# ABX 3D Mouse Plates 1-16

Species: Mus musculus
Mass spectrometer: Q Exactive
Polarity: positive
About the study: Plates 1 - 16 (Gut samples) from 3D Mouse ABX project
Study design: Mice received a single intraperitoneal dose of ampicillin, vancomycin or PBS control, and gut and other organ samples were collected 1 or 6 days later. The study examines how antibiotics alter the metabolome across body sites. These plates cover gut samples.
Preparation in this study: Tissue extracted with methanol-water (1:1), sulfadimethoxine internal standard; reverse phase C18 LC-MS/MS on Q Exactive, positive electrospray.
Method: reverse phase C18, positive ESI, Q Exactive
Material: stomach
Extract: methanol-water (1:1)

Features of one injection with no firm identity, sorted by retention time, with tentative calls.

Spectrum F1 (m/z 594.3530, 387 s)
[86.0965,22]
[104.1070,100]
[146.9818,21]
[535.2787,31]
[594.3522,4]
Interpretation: Tentatively the lipid LPC 22:4 (C30H54NO7P, [M+Na]+).
Annotated peaks: 594.3522: C30H54NNaO7P+ (precursor); 535.2787: C27H45NaO7P+; 146.9818: C2H5NaO4P+; 104.1070: C5H14NO+; 86.0965: C5H12N+

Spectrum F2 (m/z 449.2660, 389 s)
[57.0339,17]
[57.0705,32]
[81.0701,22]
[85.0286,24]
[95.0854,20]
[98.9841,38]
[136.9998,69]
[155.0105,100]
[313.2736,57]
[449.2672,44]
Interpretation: Tentative composition C22H42O7P+. Another ion of the same compound would help confirm this.
Annotated peaks: 449.2672: C22H42O7P+ (precursor); 313.2736: C19H37O3+; 155.0105: C3H8O5P+; 136.9998: C3H6O4P+; 98.9841: H4O4P+; 95.0854: C7H11+; 85.0286: C4H5O2+; 81.0701: C6H9+; 57.0705: C4H9+; 57.0339: C3H5O+

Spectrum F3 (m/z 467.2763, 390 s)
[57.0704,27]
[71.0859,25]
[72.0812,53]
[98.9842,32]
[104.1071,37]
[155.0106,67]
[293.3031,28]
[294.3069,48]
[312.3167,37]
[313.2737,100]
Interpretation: Fragments with one fitting formula: 104.1071 C5H14NO+, 72.0812 C4H10N+, 71.0859 C5H11+, 57.0704 C4H9+.

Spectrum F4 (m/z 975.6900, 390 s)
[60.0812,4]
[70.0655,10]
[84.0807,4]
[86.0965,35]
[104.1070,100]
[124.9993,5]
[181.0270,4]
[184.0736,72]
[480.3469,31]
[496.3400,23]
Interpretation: Fragments with one fitting formula: 104.1070 C5H14NO+, 86.0965 C5H12N+, 70.0655 C4H8N+.

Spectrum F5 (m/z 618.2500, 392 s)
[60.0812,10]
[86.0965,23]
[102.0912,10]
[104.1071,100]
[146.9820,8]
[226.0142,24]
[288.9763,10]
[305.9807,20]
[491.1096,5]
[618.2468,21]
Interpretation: Tentative formulas, best first: C22H46NNaO15P+, score 0.31. Fragments with one fitting formula: 104.1071 C5H14NO+, 86.0965 C5H12N+, 60.0812 C3H10N+.

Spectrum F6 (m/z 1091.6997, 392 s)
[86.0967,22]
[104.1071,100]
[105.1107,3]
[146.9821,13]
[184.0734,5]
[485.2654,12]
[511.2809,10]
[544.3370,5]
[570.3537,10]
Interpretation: Tentatively the lipid LPC 20:3 (C28H52NO7P, [2M+H]+). Another ion of the same compound would help confirm this.
Annotated peaks: 184.0734: C5H15NO4P+; 104.1071: C5H14NO+; 86.0967: C5H12N+

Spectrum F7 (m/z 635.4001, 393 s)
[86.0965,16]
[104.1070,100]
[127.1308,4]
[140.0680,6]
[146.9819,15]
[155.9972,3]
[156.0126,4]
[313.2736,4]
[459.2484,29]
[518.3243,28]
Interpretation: Fragments with one fitting formula: 104.1070 C5H14NO+, 86.0965 C5H12N+.

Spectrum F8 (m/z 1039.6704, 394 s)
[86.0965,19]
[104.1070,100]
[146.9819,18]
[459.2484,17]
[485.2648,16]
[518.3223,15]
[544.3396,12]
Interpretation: Probably LPC 18:2, C26H50NO7P, as [2M+H]+. Another ion of the same compound would help confirm this.
Annotated peaks: 104.1070: C5H14NO+; 86.0965: C5H12N+

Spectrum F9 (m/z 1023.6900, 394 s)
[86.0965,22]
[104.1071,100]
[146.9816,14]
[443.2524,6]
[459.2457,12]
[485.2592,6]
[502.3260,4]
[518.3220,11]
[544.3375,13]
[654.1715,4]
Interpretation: Fragments with one fitting formula: 104.1071 C5H14NO+, 86.0965 C5H12N+.

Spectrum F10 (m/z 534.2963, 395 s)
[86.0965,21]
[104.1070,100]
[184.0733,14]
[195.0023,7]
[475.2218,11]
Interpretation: Probably LPC 16:0, C24H50NO7P, as [M+K]+.
Annotated peaks: 475.2218: C21H41KO7P+; 104.1070: C5H14NO+; 86.0965: C5H12N+

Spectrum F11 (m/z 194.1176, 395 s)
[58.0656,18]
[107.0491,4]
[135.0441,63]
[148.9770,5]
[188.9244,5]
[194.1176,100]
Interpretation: Tentatively (4-carboxyphenyl)methyl-trimethylazanium, C[N+](C)(C)Cc1ccc(C(=O)O)cc1 (C11H16NO2, [M]+).
Chance of each structure for C11H16NO2 [M]+: (4-carboxyphenyl)methyl-trimethylazanium, C[N+](C)(C)Cc1ccc(C(=O)O)cc1, p=0.57; (3-carboxyphenyl)methyl-trimethylazanium, C[N+](C)(C)Cc1cccc(C(=O)O)c1, p=0.06; other, p=0.37
Annotated peaks: 194.1176: C11H16NO2+ (precursor); 135.0441: C8H7O2+; 107.0491: C7H7O+; 58.0656: C3H8N+

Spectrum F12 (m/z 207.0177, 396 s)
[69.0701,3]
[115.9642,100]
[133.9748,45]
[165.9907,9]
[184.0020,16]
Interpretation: Reads as inorganic or metal-containing ion. A better scan would help confirm this.

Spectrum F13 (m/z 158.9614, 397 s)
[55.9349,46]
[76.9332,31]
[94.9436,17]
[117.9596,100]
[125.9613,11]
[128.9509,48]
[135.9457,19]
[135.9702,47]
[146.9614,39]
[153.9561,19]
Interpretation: Reads as inorganic or metal-containing ion.

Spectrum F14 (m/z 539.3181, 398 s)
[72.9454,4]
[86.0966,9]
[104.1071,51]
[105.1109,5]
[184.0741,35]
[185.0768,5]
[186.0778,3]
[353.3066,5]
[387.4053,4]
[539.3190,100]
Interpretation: Fragments with one fitting formula: 104.1071 C5H14NO+, 86.0966 C5H12N+.

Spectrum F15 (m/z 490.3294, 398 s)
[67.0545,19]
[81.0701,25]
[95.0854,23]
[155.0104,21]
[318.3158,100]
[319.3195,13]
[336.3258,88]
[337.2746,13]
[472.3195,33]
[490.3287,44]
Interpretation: Tentatively the lipid LPE O-20:3 (C25H48NO6P, [M+H]+).
Annotated peaks: 490.3287: C25H49NO6P+ (precursor); 472.3195: C25H47NO5P+; 337.2746: C21H37O3+; 336.3258: C22H42NO+; 318.3158: C22H40N+; 155.0104: C3H8O5P+; 95.0854: C7H11+; 81.0701: C6H9+; 67.0545: C5H7+

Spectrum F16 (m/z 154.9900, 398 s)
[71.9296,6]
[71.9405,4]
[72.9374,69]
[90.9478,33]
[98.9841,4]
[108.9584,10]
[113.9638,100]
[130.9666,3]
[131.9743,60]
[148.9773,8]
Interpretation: Reads as inorganic or metal-containing ion.

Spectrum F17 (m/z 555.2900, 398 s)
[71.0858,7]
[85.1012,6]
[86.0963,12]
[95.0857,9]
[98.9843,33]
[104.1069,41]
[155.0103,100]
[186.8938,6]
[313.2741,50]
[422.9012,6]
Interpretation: Fragments with one fitting formula: 104.1069 C5H14NO+, 95.0857 C7H11+, 86.0963 C5H12N+, 85.1012 C6H13+, 71.0858 C5H11+.

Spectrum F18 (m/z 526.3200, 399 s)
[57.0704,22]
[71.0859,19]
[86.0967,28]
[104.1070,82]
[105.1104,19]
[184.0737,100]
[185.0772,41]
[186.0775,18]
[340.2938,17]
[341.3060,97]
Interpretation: Fragments with one fitting formula: 104.1070 C5H14NO+, 86.0967 C5H12N+, 71.0859 C5H11+, 57.0704 C4H9+.

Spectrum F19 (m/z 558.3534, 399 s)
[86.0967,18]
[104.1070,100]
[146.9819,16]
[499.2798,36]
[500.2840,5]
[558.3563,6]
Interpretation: Tentatively the lipid LPC 19:1 (C27H54NO7P, [M+Na]+).
Annotated peaks: 558.3563: C27H54NNaO7P+ (precursor); 499.2798: C24H45NaO7P+; 146.9819: C2H5NaO4P+; 104.1070: C5H14NO+; 86.0967: C5H12N+

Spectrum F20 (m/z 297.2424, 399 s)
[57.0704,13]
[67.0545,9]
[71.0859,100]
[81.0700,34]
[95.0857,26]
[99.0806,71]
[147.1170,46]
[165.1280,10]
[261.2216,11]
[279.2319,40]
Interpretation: Tentatively the lipid FA 18:2;O (C18H32O3, [M+H]+).
Annotated peaks: 279.2319: C18H31O2+; 261.2216: C18H29O+; 165.1280: C11H17O+; 147.1170: C11H15+; 99.0806: C6H11O+; 95.0857: C7H11+; 81.0700: C6H9+; 71.0859: C5H11+; 67.0545: C5H7+; 57.0704: C4H9+

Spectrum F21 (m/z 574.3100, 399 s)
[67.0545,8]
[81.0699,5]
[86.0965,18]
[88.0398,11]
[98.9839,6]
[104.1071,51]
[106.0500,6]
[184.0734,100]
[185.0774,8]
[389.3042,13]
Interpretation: Tentative composition C26H50NNaO9P+. Another ion of the same compound would help confirm this.
Annotated peaks: 106.0500: C3H8NO3+; 104.1071: C5H14NO+; 88.0398: C3H6NO2+; 86.0965: C5H12N+; 81.0699: C6H9+; 67.0545: C5H7+

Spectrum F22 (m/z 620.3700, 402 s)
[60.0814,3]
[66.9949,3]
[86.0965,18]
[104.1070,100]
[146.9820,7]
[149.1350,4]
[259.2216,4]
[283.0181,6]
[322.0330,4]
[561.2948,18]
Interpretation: Tentatively the lipid LPC 24:5 (C32H56NO7P, [M+Na]+).
Annotated peaks: 561.2948: C29H47NaO7P+; 146.9820: C2H5NaO4P+; 104.1070: C5H14NO+; 86.0965: C5H12N+

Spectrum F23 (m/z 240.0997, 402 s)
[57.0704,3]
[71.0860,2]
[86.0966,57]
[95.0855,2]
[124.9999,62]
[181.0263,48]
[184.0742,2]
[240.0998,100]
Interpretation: [M]+ of C8H19NO5P; a weak lead is C[N+](C)(C)CCOP(=O)(O)OCCC=O or something close to it.
Chance of each structure: Glycero-3-phosphocholine, C[N+](C)(C)CCOP(=O)([O-])OCC(O)CO as [M+H-H2O]+, p=0.30; C[N+](C)(C)CCOP(=O)(O)OCCC=O as [M]+, p=0.21; C[N+](C)(C)CCOP(=O)([O-])OCC1CO1 as [M+H]+, p=0.06; 2-oxopropyl 2-(trimethylazaniumyl)ethyl phosphate, CC(=O)COP(=O)([O-])OCC[N+](C)(C)C as [M]+, p=0.06; other, p=0.37
Annotated peaks: 240.0998: C8H19NO5P+ (precursor); 181.0263: C5H10O5P+; 124.9999: C2H6O4P+; 86.0966: C5H12N+; 57.0704: C4H9+

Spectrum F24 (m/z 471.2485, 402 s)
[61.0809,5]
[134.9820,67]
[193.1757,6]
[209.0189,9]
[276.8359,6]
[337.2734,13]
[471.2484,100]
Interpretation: C22H41NaO7P+; most likely C22H41O7P as [M+Na]+. No structure assigned.
Chance of each structure for C22H41O7P [M+Na]+: CCCCCC=CCC=CCCCCCCCC(=O)OCC(O)COP(=O)(O)OC, p=0.45; CCCCCC=CCC=CCCCCCCCC(=O)OC(CO)COP(=O)(O)OC (in silico), p=0.05; other, p=0.50
Annotated peaks: 471.2484: C22H41NaO7P+ (precursor); 337.2734: C21H37O3+; 209.0189: C4H11NaO6P+; 134.9820: CH5NaO4P+

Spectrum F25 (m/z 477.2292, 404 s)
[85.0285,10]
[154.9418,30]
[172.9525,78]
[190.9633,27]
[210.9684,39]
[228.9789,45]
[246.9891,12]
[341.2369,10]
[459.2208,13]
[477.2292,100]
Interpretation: Fragments with one fitting formula: 85.0285 C4H5O2+.

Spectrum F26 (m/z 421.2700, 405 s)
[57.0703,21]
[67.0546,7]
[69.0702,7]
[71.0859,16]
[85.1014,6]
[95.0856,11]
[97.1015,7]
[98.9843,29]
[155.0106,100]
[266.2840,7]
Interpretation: Tentative composition C21H42O6P+.
Chance of each structure for C21H41O6P [M+H]+: CPA(18:0/0:0), CCCCCCCCCCCCCCCCCC(=O)OCC1COP(=O)(O)O1, p=0.41; other, p=0.59
Annotated peaks: 155.0106: C3H8O5P+; 98.9843: H4O4P+; 97.1015: C7H13+; 95.0856: C7H11+; 85.1014: C6H13+; 71.0859: C5H11+; 69.0702: C5H9+; 67.0546: C5H7+; 57.0703: C4H9+

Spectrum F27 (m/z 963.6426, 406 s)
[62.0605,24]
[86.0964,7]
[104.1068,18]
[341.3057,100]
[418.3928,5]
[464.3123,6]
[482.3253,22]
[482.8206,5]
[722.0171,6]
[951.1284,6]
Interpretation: Tentative composition C46H97N2O14P2+.
Annotated peaks: 464.3123: C23H47NO6P+; 341.3057: C21H41O3+; 104.1068: C5H14NO+; 86.0964: C5H12N+; 62.0605: C2H8NO+

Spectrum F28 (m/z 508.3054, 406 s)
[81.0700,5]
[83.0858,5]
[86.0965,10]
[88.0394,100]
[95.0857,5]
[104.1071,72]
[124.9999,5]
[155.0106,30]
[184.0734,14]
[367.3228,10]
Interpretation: Tentative composition C24H47NO8P+.
Annotated peaks: 184.0734: C5H15NO4P+; 155.0106: C3H8O5P+; 124.9999: C2H6O4P+; 104.1071: C5H14NO+; 95.0857: C7H11+; 88.0394: C3H6NO2+; 86.0965: C5H12N+; 83.0858: C6H11+; 81.0700: C6H9+

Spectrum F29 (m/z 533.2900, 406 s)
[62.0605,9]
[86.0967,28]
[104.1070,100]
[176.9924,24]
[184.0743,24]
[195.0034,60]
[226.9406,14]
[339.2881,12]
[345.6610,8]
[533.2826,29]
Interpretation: Fragments with one fitting formula: 104.1070 C5H14NO+, 86.0967 C5H12N+, 62.0605 C2H8NO+.

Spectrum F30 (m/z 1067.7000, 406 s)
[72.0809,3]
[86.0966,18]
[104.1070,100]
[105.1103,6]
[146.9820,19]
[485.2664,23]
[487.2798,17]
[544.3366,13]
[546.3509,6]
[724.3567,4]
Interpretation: Fragments with one fitting formula: 104.1070 C5H14NO+, 86.0966 C5H12N+.

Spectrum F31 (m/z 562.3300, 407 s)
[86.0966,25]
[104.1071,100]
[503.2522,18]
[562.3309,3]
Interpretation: Tentatively the lipid LPC 18:0 (C26H54NO7P, [M+K]+).
Annotated peaks: 562.3309: C26H54KNO7P+ (precursor); 503.2522: C23H45KO7P+; 104.1071: C5H14NO+; 86.0966: C5H12N+

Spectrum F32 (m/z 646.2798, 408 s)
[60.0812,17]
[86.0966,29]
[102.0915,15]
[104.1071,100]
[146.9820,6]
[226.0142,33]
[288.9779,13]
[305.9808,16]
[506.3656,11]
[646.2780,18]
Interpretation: Fragments with one fitting formula: 104.1071 C5H14NO+, 102.0915 C5H12NO+, 86.0966 C5H12N+, 60.0812 C3H10N+.

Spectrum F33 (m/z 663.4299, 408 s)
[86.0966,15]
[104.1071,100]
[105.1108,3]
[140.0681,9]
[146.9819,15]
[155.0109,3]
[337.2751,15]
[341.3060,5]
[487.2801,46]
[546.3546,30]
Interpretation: Tentative composition C31H65N2NaO9P+. Another ion of the same compound would help confirm this.
Annotated peaks: 146.9819: C2H5NaO4P+; 140.0681: C5H11NNaO2+; 104.1071: C5H14NO+; 86.0966: C5H12N+

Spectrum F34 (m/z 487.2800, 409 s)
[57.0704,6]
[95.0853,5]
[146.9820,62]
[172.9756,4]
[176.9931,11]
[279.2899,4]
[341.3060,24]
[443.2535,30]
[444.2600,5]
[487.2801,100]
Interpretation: C23H45NaO7P+; most likely C23H45O7P as [M+Na]+. No structure assigned.
Chance of each structure for C23H45O7P [M+Na]+: CCCCCCCCCCCCCCCCCC(=O)OCC(O)COP1(=O)OCCO1 (in silico), p=0.19; other, p=0.81
Annotated peaks: 487.2801: C23H45NaO7P+ (precursor); 443.2535: C21H41NaO6P+; 341.3060: C21H41O3+; 176.9931: C3H7NaO5P+; 146.9820: C2H5NaO4P+; 95.0853: C7H11+; 57.0704: C4H9+
